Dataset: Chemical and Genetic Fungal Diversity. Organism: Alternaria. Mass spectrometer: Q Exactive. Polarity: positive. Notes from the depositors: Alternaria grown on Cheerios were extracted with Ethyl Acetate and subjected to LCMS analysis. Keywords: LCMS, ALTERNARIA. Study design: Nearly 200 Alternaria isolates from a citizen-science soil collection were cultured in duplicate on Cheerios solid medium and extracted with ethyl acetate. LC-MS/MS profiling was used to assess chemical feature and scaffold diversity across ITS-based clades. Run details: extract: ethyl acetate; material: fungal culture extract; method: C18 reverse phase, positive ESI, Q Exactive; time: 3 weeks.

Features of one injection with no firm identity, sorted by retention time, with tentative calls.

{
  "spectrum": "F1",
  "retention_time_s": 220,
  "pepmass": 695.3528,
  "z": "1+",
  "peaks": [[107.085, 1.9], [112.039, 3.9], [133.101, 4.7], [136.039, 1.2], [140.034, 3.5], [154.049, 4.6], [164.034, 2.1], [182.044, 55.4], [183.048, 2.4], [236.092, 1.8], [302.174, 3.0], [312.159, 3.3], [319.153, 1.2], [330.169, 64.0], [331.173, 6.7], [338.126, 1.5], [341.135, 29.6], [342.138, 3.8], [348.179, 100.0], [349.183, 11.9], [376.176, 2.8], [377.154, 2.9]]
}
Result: Tentative composition C38H51N2O10+. Estimated probability 0.53.
Assigned peaks: 133.101 = C10H13+; 154.049 = C7H8NO3+; 182.044 = C8H8NO4+; 330.169 = C19H24NO4+; 348.179 = C19H26NO5+

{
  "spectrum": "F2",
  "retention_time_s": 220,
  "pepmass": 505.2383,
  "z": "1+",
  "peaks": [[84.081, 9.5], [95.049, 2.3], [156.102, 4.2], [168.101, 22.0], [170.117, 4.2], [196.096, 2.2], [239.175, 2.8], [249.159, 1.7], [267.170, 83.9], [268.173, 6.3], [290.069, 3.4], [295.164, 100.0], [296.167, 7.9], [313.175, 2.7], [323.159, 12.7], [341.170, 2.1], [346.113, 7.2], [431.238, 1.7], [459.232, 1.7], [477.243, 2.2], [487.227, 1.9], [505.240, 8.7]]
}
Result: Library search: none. Ranked ion formulas (unconfirmed): C22H37N2O11+, score 0.74; C23H41N2O6S2+, score 0.25. The first would be C22H36N2O11 as [M+H]+. Under C22H37N2O11+: peaks explained: 346.113 C14H20NO9+, 323.159 C16H23N2O5+, 295.164 C15H23N2O4+, 267.170 C14H23N2O3+, 170.117 C9H16NO2+, 168.101 C9H14NO2+, 156.102 C8H14NO2+, 84.081 C5H10N+.

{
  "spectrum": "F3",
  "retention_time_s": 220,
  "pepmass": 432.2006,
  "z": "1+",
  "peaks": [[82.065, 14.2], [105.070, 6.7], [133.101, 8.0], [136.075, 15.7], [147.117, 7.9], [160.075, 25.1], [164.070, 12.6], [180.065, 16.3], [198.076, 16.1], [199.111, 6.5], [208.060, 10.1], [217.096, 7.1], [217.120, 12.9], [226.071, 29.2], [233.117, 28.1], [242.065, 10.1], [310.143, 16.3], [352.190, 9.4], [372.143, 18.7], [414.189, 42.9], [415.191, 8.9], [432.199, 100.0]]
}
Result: Composition C23H30NO7+; not identified further. Estimated probability 0.99.
Assigned peaks: 82.065 = C5H8N+; 105.070 = C8H9+; 133.101 = C10H13+; 136.075 = C8H10NO+; 147.117 = C11H15+; 160.075 = C10H10NO+; 164.070 = C9H10NO2+; 180.065 = C9H10NO3+; 198.076 = C9H12NO4+; 199.111 = C14H15O+; 208.060 = C10H10NO4+; 226.071 = C10H12NO5+; 233.117 = C14H17O3+; 242.065 = C10H12NO6+; 310.143 = C19H20NO3+; 352.190 = C22H26NO3+ loss of CH4O4; 372.143 = C20H22NO6+ loss of C3H8O; 432.199 = precursor

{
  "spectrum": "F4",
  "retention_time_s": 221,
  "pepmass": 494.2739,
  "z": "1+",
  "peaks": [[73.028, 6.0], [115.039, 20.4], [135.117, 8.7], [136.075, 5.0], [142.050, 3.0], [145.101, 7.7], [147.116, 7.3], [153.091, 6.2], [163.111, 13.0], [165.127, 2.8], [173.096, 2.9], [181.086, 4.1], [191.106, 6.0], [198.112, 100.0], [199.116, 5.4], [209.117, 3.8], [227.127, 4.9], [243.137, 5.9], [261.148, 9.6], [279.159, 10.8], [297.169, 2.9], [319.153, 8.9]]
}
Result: Tentative composition C26H40NO8+. Estimated probability 0.77.
Assigned peaks: 73.028 = C3H5O2+; 115.039 = C5H7O3+; 135.117 = C10H15+; 136.075 = C8H10NO+; 145.101 = C11H13+; 147.116 = C11H15+; 153.091 = C9H13O2+; 163.111 = C11H15O+; 181.086 = C10H13O3+; 191.106 = C12H15O2+; 198.112 = C10H16NO3+; 227.127 = C12H19O4+; 243.137 = C16H19O2+; 261.148 = C16H21O3+; 279.159 = C16H23O4+; 319.153 = C18H23O5+

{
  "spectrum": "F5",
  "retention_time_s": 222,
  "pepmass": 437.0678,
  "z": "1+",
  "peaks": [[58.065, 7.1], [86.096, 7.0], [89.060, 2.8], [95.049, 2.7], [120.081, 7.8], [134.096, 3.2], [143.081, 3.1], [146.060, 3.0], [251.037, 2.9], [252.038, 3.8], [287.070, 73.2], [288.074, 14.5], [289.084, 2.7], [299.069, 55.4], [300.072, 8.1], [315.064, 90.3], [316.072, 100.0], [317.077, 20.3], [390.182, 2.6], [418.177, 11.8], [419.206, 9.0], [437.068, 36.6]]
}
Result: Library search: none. No formula scored well. Fragments with one fitting formula: 120.081 C8H10N+, 86.096 C5H12N+, 58.065 C3H8N+.

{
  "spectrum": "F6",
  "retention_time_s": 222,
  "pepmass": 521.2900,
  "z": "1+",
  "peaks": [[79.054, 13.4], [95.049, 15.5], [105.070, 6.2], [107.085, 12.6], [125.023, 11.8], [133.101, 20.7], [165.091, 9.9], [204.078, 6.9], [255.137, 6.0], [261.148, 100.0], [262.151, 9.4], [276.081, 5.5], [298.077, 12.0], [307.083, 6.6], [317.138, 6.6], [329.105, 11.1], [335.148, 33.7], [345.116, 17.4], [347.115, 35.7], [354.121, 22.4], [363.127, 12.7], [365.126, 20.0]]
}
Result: The ion at 261.148 would be the monomer if this is a proton-bound dimer. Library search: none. No formula scored well. Fragments with one fitting formula: 165.091 C10H13O2+, 133.101 C10H13+, 125.023 C6H5O3+, 107.085 C8H11+, 105.070 C8H9+, 95.049 C6H7O+, 79.054 C6H7+.

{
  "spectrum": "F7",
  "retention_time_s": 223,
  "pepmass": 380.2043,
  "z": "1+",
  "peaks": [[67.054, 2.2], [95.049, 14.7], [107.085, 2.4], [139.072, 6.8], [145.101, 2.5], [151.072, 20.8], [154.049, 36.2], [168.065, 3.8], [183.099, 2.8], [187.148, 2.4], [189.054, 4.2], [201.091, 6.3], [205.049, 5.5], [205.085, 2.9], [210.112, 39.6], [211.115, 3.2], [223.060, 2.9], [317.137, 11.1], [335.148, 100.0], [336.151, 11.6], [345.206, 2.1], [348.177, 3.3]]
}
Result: Tentative composition C20H30NO6+. A better scan would help confirm this. Estimated probability 0.80.
Assigned peaks: 95.049 = C6H7O+; 154.049 = C7H8NO3+; 189.054 = C11H9O3+; 201.091 = C13H13O2+; 205.049 = C11H9O4+; 210.112 = C11H16NO3+; 317.137 = C18H21O5+ loss of C2H9NO; 335.148 = C18H23O6+ loss of C2H7N

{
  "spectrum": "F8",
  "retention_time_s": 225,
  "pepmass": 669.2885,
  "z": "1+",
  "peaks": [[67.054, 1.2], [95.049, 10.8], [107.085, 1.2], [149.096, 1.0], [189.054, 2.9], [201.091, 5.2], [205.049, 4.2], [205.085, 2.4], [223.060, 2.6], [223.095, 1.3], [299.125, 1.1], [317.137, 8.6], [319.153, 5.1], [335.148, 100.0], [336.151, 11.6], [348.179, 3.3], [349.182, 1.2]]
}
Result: Tentative composition C36H45O12+. Estimated probability 0.64.
Assigned peaks: 95.049 = C6H7O+; 201.091 = C13H13O2+; 205.049 = C11H9O4+; 317.137 = C18H21O5+; 319.153 = C18H23O5+; 335.148 = C18H23O6+

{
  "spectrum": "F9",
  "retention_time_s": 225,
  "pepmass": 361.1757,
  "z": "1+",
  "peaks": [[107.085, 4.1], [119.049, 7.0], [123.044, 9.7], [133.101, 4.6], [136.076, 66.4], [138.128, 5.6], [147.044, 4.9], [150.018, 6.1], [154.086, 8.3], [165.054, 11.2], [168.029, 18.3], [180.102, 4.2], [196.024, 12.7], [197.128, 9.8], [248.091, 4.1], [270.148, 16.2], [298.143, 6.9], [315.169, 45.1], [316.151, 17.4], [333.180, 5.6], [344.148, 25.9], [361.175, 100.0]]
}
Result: Tentative composition C19H25N2O5+. Estimated probability 0.56.
Assigned peaks: 107.085 = C8H11+; 119.049 = C8H7O+; 123.044 = C7H7O2+; 133.101 = C10H13+; 136.076 = C8H10NO+; 138.128 = C9H16N+; 147.044 = C9H7O2+; 150.018 = C7H4NO3+; 154.086 = C8H12NO2+; 165.054 = C9H9O3+; 168.029 = C7H6NO4+; 180.102 = C10H14NO2+; 196.024 = C8H6NO5+; 197.128 = C10H17N2O2+; 248.091 = C13H14NO4+; 270.148 = C17H20NO2+ loss of C2H5NO3; 298.143 = C18H20NO3+ loss of CH5NO2; 315.169 = C18H23N2O3+ loss of CH2O2; 333.180 = C18H25N2O4+ loss of CO; 344.148 = C19H22NO5+ loss of NH3; 361.175 = precursor

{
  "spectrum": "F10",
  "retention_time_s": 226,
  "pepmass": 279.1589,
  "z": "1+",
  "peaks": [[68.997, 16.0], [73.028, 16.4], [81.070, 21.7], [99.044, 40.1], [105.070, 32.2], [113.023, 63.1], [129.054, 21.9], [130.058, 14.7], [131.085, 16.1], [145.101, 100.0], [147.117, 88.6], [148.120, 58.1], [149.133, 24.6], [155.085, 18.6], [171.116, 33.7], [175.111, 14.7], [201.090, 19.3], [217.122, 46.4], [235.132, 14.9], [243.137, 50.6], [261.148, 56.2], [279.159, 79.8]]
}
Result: C16H23O4+; most likely C16H22O4 as [M+H]+. No structure assigned. Estimated probability 0.90.
Assigned peaks: 68.997 = C3HO2+; 73.028 = C3H5O2+; 81.070 = C6H9+; 99.044 = C5H7O2+; 105.070 = C8H9+; 113.023 = C5H5O3+; 129.054 = C6H9O3+; 131.085 = C10H11+; 145.101 = C11H13+; 147.117 = C11H15+; 149.133 = C11H17+; 171.116 = C13H15+; 175.111 = C12H15O+; 201.090 = C13H13O2+ loss of C3H10O2; 217.122 = C14H17O2+ loss of C2H6O2; 235.132 = C14H19O3+ loss of C2H4O; 243.137 = C16H19O2+ loss of 2 H2O; 261.148 = C16H21O3+ loss of H2O; 279.159 = precursor

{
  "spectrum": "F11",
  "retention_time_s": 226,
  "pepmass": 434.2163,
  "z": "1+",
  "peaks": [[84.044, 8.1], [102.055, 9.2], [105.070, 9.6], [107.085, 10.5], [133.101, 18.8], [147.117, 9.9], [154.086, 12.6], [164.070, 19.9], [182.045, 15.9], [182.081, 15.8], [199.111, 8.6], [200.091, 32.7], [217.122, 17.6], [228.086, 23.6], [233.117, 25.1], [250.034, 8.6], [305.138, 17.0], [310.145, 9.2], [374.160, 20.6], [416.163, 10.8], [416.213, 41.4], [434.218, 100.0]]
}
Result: C23H32NO7+; most likely C23H31NO7 as [M+H]+. No structure assigned. Estimated probability 0.84.
Assigned peaks: 84.044 = C4H6NO+; 102.055 = C4H8NO2+; 105.070 = C8H9+; 107.085 = C8H11+; 133.101 = C10H13+; 147.117 = C11H15+; 154.086 = C8H12NO2+; 164.070 = C9H10NO2+; 182.045 = C8H8NO4+; 182.081 = C9H12NO3+; 199.111 = C14H15O+; 200.091 = C9H14NO4+; 217.122 = C14H17O2+; 228.086 = C10H14NO5+; 233.117 = C14H17O3+; 250.034 = C11H8NO6+; 305.138 = C17H21O5+; 374.160 = C20H24NO6+ loss of C3H8O; 434.218 = precursor

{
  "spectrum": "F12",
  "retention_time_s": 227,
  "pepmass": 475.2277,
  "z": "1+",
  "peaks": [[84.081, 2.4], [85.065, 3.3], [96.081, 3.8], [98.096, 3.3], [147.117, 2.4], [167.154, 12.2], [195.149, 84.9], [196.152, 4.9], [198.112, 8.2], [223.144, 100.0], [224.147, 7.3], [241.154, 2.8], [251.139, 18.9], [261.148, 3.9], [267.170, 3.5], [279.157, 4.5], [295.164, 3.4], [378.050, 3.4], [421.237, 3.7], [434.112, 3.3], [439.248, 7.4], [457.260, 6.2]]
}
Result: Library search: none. Ranked ion formulas (unconfirmed): C21H35N2O10+, score 0.39. Fragments with one fitting formula: 167.154 C10H19N2+.

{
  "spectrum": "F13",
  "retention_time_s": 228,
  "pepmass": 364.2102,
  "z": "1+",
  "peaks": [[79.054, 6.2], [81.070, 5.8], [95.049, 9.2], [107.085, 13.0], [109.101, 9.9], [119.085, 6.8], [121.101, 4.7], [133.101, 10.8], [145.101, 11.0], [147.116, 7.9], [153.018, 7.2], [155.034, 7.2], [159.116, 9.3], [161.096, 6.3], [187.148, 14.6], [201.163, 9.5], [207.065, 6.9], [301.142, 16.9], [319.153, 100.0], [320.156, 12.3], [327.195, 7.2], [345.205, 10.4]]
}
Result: Composition C20H30NO5+; not identified further. A better scan would help confirm this. Estimated probability 0.93.
Assigned peaks: 79.054 = C6H7+; 81.070 = C6H9+; 95.049 = C6H7O+; 107.085 = C8H11+; 109.101 = C8H13+; 119.085 = C9H11+; 121.101 = C9H13+; 133.101 = C10H13+; 145.101 = C11H13+; 147.116 = C11H15+; 153.018 = C7H5O4+; 155.034 = C7H7O4+; 159.116 = C12H15+; 161.096 = C11H13O+; 187.148 = C14H19+; 201.163 = C15H21+; 207.065 = C11H11O4+; 301.142 = C18H21O4+ loss of C2H9NO; 319.153 = C18H23O5+ loss of C2H7N

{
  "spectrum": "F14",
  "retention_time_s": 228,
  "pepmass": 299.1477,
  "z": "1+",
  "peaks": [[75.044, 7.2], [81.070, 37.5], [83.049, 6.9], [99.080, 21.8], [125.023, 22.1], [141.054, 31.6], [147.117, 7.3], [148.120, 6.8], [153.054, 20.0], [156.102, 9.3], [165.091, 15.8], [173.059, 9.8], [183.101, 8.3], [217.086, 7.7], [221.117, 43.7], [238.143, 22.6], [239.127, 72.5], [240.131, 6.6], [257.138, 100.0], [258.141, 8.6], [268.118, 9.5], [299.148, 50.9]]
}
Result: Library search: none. Ranked ion formulas (unconfirmed): C15H23O6+, score 0.83. The first would be C15H22O6 as [M+H]+. Under C15H23O6+: main product ions: 257.138 C13H21O5+, 239.127 C13H19O4+, 221.117 C13H17O3+, 217.086 C13H13O3+, 183.101 C10H15O3+, 165.091 C10H13O2+, 153.054 C8H9O3+, 147.117 C11H15+, 141.054 C7H9O3+, 125.023 C6H5O3+, 99.080 C6H11O+, 83.049 C5H7O+, 81.070 C6H9+, 75.044 C3H7O2+. Neutral losses: C2H2O to 257.138, C2H4O2 to 239.127.

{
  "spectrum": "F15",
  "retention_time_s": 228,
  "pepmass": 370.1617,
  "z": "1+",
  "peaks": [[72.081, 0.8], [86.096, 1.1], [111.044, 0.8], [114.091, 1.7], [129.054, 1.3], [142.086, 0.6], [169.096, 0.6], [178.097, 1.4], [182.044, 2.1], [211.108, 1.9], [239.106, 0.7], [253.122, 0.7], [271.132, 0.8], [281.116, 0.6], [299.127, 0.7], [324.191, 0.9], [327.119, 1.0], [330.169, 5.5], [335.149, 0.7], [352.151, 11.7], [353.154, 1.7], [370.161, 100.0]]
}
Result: C19H25NNaO5+; most likely C19H25NO5 as [M+Na]+. No structure assigned. Estimated probability 0.84.
Assigned peaks: 72.081 = C4H10N+; 86.096 = C5H12N+; 111.044 = C6H7O2+; 114.091 = C6H12NO+; 129.054 = C6H9O3+; 142.086 = C7H12NO2+; 182.044 = C8H8NO4+; 239.106 = C16H15O2+; 253.122 = C17H17O2+; 271.132 = C17H19O3+ loss of C2H6NNaO2; 281.116 = C18H17O3+ loss of CH8NNaO2; 299.127 = C18H19O4+ loss of CH6NNaO; 327.119 = C17H20NaO5+ loss of C2H5N; 330.169 = C19H24NO4+ loss of HNaO; 352.151 = C19H23NNaO4+ loss of H2O; 370.161 = precursor

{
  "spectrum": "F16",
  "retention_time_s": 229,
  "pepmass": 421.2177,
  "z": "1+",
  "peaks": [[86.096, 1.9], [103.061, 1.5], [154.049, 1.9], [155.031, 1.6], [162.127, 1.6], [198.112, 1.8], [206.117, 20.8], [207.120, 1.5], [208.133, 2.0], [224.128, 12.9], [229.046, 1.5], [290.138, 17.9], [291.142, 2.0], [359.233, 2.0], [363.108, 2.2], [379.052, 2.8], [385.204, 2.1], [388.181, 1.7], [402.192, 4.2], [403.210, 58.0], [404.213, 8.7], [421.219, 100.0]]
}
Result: Composition C21H34NaO7+; not identified further. A better scan would help confirm this.

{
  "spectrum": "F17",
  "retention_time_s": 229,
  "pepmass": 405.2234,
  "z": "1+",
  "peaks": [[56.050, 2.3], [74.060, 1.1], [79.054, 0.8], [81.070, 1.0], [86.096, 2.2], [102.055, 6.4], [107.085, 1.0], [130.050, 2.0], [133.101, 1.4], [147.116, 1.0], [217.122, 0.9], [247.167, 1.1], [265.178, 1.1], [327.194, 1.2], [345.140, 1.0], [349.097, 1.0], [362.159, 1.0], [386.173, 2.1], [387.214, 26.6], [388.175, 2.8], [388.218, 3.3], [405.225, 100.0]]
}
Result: Tentative composition C21H34NaO6+. A better scan would help confirm this. Estimated probability 0.88.
Assigned peaks: 133.101 = C10H13+; 247.167 = C14H24NaO2+; 265.178 = C16H25O3+; 387.214 = C21H32NaO5+ loss of H2O; 405.225 = precursor

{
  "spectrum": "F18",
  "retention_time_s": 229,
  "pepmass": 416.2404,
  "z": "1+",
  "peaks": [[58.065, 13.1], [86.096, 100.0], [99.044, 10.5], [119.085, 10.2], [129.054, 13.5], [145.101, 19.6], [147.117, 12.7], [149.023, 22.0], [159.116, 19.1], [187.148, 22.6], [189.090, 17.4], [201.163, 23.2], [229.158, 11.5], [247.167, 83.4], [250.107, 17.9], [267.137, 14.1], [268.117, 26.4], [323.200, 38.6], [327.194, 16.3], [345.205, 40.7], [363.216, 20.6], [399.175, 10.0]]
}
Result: Likely calcium adduct ion: CaC18H38N3O5+. Estimated probability 0.51.

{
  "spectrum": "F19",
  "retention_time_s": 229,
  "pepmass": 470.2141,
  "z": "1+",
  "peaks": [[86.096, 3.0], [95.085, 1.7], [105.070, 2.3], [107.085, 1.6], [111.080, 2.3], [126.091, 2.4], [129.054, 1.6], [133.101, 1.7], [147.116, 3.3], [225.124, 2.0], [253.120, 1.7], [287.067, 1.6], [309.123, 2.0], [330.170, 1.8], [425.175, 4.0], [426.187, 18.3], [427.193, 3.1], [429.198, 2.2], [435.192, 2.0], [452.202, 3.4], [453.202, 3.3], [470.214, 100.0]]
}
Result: Tentative composition C24H33NNaO7+. Estimated probability 0.83.
Assigned peaks: 86.096 = C5H12N+; 95.085 = C7H11+; 105.070 = C8H9+; 107.085 = C8H11+; 111.080 = C7H11O+; 126.091 = C7H12NO+; 129.054 = C6H9O3+; 133.101 = C10H13+; 147.116 = C11H15+; 225.124 = C14H18NaO+; 253.120 = C15H18NaO2+; 330.170 = C19H24NO4+; 426.187 = C22H29NNaO6+ loss of C2H4O; 452.202 = C24H31NNaO6+ loss of H2O; 470.214 = precursor

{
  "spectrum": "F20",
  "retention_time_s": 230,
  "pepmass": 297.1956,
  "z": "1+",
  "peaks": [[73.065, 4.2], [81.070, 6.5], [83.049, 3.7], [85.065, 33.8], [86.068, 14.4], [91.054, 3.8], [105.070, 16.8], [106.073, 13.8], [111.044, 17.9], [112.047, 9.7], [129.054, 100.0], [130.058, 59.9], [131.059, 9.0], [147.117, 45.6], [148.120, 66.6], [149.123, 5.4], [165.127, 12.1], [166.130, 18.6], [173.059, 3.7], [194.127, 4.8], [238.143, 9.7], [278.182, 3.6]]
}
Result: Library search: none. No formula scored well. Fragments with one fitting formula: 165.127 C11H17O+, 147.117 C11H15+, 105.070 C8H9+, 85.065 C5H9O+, 81.070 C6H9+.

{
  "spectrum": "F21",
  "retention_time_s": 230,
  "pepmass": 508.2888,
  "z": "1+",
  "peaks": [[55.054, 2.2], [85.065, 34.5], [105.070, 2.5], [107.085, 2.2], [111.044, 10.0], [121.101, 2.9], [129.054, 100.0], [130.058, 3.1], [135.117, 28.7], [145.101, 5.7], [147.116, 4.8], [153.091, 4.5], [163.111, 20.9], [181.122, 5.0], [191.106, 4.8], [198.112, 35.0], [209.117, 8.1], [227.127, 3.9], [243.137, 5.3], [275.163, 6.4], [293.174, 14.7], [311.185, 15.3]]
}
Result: Tentative composition C27H42NO8+. Estimated probability 0.82.
Assigned peaks: 85.065 = C5H9O+; 111.044 = C6H7O2+; 129.054 = C6H9O3+; 135.117 = C10H15+; 145.101 = C11H13+; 147.116 = C11H15+; 153.091 = C9H13O2+; 163.111 = C11H15O+; 181.122 = C11H17O2+; 191.106 = C12H15O2+; 198.112 = C10H16NO3+; 209.117 = C12H17O3+; 243.137 = C16H19O2+; 275.163 = C17H23O3+; 293.174 = C17H25O4+; 311.185 = C17H27O5+

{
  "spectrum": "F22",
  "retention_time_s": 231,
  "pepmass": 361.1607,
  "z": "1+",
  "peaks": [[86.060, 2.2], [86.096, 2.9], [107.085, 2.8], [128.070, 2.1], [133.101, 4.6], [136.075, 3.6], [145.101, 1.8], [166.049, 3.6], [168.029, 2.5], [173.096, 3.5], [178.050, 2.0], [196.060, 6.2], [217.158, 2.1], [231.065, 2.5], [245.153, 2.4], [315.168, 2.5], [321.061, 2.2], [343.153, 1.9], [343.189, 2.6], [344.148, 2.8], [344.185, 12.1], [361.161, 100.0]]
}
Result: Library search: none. No formula scored well. Fragments with one fitting formula: 145.101 C11H13+, 136.075 C8H10NO+, 133.101 C10H13+, 128.070 C6H10NO2+, 107.085 C8H11+, 86.096 C5H12N+, 86.060 C4H8NO+. Possible markers: 136.075 (tyrosine immonium), 86.096 (leucine or isoleucine immonium).
